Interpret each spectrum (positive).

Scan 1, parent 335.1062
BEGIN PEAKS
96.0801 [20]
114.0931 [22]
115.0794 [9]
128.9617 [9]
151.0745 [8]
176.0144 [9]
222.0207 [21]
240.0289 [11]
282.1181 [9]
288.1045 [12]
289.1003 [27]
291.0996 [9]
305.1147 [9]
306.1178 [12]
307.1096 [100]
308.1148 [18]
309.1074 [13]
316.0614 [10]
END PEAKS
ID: Candidate ion formulas, none certain: C16H19N2O4S+ 0.30. Precursor loses CH2O2 to 289.1003. Low-mass fragments fit 96.0801 C6H10N+. RT = 1.1 min

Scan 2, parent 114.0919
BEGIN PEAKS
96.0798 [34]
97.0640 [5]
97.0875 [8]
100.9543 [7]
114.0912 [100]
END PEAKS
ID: Ion C6H12NO+, likely [M+H]+ of C6H11NO; structure open. Confidence 0.83. RT = 1.4 min.
Peak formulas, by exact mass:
- 96.0798 C6H10N+
- 97.0640 C6H9O+
- 114.0912 C6H12NO+ (precursor)

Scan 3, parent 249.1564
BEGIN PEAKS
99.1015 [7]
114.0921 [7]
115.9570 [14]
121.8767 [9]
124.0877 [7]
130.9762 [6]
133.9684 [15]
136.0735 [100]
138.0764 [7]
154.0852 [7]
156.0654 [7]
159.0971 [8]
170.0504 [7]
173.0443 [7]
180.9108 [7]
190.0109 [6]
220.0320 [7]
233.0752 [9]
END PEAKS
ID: Low-mass fragments fit 114.0921 C6H12NO+. RT = 1.5 min

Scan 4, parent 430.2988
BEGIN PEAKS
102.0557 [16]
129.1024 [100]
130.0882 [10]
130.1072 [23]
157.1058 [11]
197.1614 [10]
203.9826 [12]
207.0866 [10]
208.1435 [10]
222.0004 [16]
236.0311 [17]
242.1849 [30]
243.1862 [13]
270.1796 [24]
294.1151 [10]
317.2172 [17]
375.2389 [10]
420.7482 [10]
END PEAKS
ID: Low-mass fragments fit 129.1024 C6H13N2O+, 102.0557 C4H8NO2+. RT = 2.2 min

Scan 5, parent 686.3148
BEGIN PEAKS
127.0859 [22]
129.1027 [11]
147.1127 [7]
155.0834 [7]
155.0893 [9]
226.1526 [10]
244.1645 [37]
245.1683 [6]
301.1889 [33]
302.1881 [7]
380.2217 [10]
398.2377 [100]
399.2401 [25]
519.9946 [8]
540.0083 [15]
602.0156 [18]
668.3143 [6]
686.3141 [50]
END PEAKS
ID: Ion C29H48N7O10S+, likely [M+H]+ of C29H47N7O10S; structure open. Confidence 0.86. RT = 2.2 min.
Peak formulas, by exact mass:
- 127.0859 C6H11N2O+
- 129.1027 C6H13N2O+
- 147.1127 C6H15N2O2+
- 226.1526 C9H18N6O+•
- 244.1645 C11H22N3O3+
- 686.3141 C29H48N7O10S+ (precursor)
Structure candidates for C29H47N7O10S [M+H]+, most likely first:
- CSCCC(NC(C)=O)C(=O)NC(CC(=O)O)C(=O)N1CCCC1C(=O)NCC(=O)N1CCCC1C(=O)NC(CCCCN)C(=O)O (in silico): 0.21
- none of these: 0.79

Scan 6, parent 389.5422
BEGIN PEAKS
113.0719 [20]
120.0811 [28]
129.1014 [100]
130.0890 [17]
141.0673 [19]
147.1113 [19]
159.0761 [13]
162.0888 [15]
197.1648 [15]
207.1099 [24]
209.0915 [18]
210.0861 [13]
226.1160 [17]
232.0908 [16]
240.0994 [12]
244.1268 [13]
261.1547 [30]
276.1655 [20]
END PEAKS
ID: Low-mass fragments fit 159.0761 C6H11N2O3+, 120.0811 C8H10N+. Often a marker: 120.0811 (phenylalanine immonium); isomers are possible. RT = 2.3 min

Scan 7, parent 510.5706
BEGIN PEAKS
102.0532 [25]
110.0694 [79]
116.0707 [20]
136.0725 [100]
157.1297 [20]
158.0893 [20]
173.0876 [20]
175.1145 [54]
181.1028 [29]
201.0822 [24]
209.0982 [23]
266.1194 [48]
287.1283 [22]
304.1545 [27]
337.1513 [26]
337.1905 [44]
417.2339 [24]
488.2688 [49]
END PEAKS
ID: Low-mass fragments fit 116.0707 C5H10NO2+. RT = 2.4 min

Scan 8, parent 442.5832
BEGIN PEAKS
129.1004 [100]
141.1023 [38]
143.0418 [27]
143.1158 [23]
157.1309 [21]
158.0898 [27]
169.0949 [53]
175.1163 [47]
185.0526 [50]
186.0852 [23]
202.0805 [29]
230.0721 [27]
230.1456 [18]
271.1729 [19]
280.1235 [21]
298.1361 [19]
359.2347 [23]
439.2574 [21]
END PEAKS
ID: Low-mass fragments fit 141.1023 C7H13N2O+. RT = 2.4 min

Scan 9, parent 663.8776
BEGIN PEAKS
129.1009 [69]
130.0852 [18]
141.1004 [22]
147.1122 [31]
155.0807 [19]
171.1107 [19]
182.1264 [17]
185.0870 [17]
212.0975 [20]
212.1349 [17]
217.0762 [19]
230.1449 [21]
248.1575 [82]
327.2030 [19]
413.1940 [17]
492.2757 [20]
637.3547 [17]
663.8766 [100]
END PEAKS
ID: Low-mass fragments fit 147.1122 C6H15N2O2+. RT = 2.5 min

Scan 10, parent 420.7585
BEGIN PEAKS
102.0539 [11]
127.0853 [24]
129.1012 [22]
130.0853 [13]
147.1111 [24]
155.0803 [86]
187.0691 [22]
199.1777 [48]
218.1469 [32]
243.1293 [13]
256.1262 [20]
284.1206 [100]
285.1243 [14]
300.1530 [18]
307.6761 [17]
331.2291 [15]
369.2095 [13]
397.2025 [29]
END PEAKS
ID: Low-mass fragments fit 102.0539 C4H8NO2+. RT = 2.5 min

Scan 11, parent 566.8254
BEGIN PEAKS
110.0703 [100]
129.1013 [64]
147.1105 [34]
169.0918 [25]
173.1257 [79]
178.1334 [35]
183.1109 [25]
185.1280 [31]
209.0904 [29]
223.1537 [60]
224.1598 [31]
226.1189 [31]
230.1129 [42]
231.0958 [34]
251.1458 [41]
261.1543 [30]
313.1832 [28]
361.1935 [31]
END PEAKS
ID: Low-mass fragments fit 110.0703 C5H8N3+. Often a marker: 110.0703 (histidine immonium); isomers are possible. RT = 2.5 min

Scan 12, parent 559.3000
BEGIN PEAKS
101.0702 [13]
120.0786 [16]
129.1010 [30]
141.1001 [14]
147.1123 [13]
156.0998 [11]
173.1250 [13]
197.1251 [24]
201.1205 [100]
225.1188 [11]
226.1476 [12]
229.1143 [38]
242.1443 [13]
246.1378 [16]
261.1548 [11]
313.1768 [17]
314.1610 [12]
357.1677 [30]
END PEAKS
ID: Low-mass fragments fit 147.1123 C6H15N2O2+, 101.0702 C4H9N2O+. RT = 2.6 min

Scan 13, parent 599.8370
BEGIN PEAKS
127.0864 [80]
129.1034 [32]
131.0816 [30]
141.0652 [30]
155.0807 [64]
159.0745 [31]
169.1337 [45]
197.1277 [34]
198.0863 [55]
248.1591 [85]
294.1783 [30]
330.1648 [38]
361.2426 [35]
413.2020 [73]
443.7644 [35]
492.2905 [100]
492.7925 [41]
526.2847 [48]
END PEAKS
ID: Low-mass fragments fit 169.1337 C9H17N2O+, 141.0652 C6H9N2O2+. RT = 2.6 min

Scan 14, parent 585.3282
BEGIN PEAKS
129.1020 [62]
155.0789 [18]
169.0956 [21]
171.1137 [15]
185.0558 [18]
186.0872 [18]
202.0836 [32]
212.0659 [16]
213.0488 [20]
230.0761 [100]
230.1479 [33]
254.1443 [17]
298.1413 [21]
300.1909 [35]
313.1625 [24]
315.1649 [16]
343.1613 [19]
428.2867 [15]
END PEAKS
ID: No confident match or formula. RT = 2.6 min

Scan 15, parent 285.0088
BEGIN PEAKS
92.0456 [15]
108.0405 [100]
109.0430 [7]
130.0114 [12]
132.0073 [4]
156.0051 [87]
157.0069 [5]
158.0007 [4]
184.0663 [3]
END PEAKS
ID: Tentative composition C9H9N4O3S2+. RT = 2.7 min

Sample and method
Source: Homo sapiens
Mass spectrometer: maXis
Material: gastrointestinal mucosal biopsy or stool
Method: organic extract, maXis
Study: Human dataset
Accession: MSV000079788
